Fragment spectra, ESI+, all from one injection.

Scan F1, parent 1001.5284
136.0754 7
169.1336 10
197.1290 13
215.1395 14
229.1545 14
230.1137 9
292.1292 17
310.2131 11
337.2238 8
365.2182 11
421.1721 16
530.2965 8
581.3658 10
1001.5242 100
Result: Tentatively CC(C)CC(NC(=O)C(NC(=O)C1CCCN1C(=O)C(CCC(=O)O)NC(=O)C(CCC(N)=O)NC(=O)C(N)Cc1ccc(O)cc1)C(C)C)C(=O)NCC(=O)N1CCCC1C(=O)NC(C(=O)O)C(C)C or a related isomer (C47H72N10O14, [M+H]+). Estimated probability 0.51. tR 5.1 min.
Chance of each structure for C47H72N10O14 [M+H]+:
CC(C)CC(NC(=O)C(NC(=O)C1CCCN1C(=O)C(CCC(=O)O)NC(=O)C(CCC(N)=O)NC(=O)C(N)Cc1ccc(O)cc1)C(C)C)C(=O)NCC(=O)N1CCCC1C(=O)NC(C(=O)O)C(C)C: 0.29
not listed: 0.71
Assigned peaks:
136.0754: C8H10NO+
169.1336: C9H17N2O+
197.1290: C10H17N2O2+
215.1395: C10H19N2O3+
229.1545: C11H21N2O3+
230.1137: C9H16N3O4+
310.2131: C16H28N3O3+
337.2238: C17H29N4O3+
1001.5242: C47H73N10O14+ (precursor)

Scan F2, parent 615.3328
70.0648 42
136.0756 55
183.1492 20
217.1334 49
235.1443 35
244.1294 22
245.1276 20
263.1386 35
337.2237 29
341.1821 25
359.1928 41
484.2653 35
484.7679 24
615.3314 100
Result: Fragments with one fitting formula: 136.0756 C8H10NO+, 70.0648 C4H8N+. Often a marker: 136.0756 (tyrosine immonium), 70.0648 (proline immonium); isomers are possible. tR 5.1 min.

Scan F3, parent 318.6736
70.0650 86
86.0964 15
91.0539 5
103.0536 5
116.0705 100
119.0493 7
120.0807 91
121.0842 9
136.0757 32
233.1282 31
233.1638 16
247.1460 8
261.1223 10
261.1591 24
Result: Fragments with one fitting formula: 116.0705 C5H10NO2+, 103.0536 C8H7+, 91.0539 C7H7+, 86.0964 C5H12N+, 70.0650 C4H8N+. Often a marker: 70.0650 (proline immonium); isomers are possible. tR 5.1 min.

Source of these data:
Instrument: impact
Run type: blank
Title: Burkholderia trimethoprim LB
Tags: Burkholderia, Trimethoprim
Repository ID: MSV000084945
